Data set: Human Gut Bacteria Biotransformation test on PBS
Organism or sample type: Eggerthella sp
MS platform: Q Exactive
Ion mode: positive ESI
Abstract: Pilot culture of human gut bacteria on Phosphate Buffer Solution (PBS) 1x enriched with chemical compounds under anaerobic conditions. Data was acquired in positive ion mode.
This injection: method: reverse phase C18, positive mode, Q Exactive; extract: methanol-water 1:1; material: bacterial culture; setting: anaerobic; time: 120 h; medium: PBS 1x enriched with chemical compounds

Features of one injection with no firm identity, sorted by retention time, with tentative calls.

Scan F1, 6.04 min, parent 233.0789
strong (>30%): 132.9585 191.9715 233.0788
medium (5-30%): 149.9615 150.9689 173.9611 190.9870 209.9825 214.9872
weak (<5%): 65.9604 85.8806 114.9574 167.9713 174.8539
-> Likely inorganic or metal-containing ion. Estimated probability 0.80.

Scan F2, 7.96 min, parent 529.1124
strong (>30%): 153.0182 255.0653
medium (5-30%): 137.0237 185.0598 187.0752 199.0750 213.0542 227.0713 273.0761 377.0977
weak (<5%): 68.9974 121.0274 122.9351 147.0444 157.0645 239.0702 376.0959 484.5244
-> Tentative composition C29H21O10+. This ion alone may not settle the call. Estimated probability 0.63.
Peak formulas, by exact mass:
  68.9974 C3HO2+
  137.0237 C7H5O3+
  153.0182 C7H5O4+
  185.0598 C12H9O2+
  187.0752 C12H11O2+
  199.0750 C13H11O2+
  213.0542 C13H9O3+
  227.0713 C14H11O3+
  255.0653 C15H11O4+
  273.0761 C15H13O5+

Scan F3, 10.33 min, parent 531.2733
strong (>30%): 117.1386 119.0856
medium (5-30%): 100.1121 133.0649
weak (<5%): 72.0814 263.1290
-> No formula scored well. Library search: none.

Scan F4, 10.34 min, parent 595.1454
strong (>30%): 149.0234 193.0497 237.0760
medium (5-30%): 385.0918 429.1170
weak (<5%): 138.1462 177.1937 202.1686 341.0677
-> [M+H]+ of C30H26O13; best candidate, uncertain: O=C(O)c1ccc(C(=O)OCCOC(=O)c2ccc(C(=O)OCCOC(=O)c3ccc(C(=O)OCCO)cc3)cc2)cc1. Estimated probability 0.58.
Possible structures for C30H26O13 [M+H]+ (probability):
  0.58 O=C(O)c1ccc(C(=O)OCCOC(=O)c2ccc(C(=O)OCCOC(=O)c3ccc(C(=O)OCCO)cc3)cc2)cc1
  0.42 none of these
Peak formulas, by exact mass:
  149.0234 C8H5O3+
  193.0497 C10H9O4+
  237.0760 C12H13O5+
  385.0918 C20H17O8+

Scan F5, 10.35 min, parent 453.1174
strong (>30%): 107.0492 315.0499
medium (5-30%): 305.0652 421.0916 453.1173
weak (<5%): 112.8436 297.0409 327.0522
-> Tentative formulas, best first: C18H22N4O8P+, score 0.24. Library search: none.

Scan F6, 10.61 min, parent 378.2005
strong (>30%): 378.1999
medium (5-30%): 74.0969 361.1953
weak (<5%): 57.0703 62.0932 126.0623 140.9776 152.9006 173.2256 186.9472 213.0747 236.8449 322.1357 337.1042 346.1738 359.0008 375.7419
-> Mass differences fit CH4O to 346.1738. No formula scored well. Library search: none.

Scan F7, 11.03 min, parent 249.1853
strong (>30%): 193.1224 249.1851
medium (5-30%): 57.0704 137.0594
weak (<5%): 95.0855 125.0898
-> [M+H]+ of C16H24O2, probably 3',5'-Bis(tert-butyl)-4'-hydroxyacetophenone, CC(=O)c1cc(C(C)(C)C)c(O)c(C(C)(C)C)c1. Estimated probability 0.76.
Possible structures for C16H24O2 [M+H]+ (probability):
  0.76 3',5'-Bis(tert-butyl)-4'-hydroxyacetophenone, CC(=O)c1cc(C(C)(C)C)c(O)c(C(C)(C)C)c1
  0.03 1-(3,5-ditert-butyl-2-hydroxyphenyl)ethanone, CC(=O)c1cc(C(C)(C)C)cc(C(C)(C)C)c1O
  0.03 7-tert-butyl-2,2,8-trimethyl-3,4-dihydrochromen-6-ol, Cc1c2c(cc(O)c1C(C)(C)C)CCC(C)(C)O2
  0.18 none of these
Peak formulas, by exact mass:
  57.0704 C4H9+
  137.0594 C8H9O2+
  193.1224 C12H17O2+ loss of C4H8
  249.1851 C16H25O2+ precursor

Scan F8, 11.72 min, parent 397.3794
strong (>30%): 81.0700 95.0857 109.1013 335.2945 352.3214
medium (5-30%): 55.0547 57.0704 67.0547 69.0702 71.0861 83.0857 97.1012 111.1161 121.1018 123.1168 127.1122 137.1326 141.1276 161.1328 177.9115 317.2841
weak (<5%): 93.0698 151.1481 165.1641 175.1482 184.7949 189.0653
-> Mass differences fit C2H7N to 352.3214. Tentative formulas, best first: C24H49N2O2+, score 0.48. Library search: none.

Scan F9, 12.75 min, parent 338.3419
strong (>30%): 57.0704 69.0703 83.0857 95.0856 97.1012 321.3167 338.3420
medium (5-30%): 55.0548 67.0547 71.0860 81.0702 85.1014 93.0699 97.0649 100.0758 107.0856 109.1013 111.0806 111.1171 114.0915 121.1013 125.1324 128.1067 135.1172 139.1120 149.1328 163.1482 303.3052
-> Ion C22H44NO+, likely [M+H]+ of C22H43NO; structure open. Class: Fatty Acyls. Estimated probability 0.93.
Peak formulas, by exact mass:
  55.0548 C4H7+
  57.0704 C4H9+
  67.0547 C5H7+
  69.0703 C5H9+
  71.0860 C5H11+
  81.0702 C6H9+
  83.0857 C6H11+
  85.1014 C6H13+
  93.0699 C7H9+
  95.0856 C7H11+
  97.0649 C6H9O+
  97.1012 C7H13+
  100.0758 C5H10NO+
  107.0856 C8H11+
  109.1013 C8H13+
  111.0806 C7H11O+
  111.1171 C8H15+
  114.0915 C6H12NO+
  121.1013 C9H13+
  125.1324 C9H17+
  128.1067 C7H14NO+
  135.1172 C10H15+
  139.1120 C9H15O+
  149.1328 C11H17+
  163.1482 C12H19+
  303.3052 C22H39+ loss of H2O + NH3
  338.3420 C22H44NO+ precursor

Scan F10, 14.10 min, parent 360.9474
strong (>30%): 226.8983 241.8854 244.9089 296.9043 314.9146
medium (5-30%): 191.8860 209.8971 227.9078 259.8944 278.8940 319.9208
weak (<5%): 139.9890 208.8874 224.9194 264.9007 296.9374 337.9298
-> Likely inorganic or metal-containing ion. Estimated probability 0.80.

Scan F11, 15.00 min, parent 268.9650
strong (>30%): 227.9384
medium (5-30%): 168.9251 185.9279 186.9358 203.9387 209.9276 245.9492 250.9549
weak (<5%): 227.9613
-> Likely inorganic or metal-containing ion. Estimated probability 0.80.
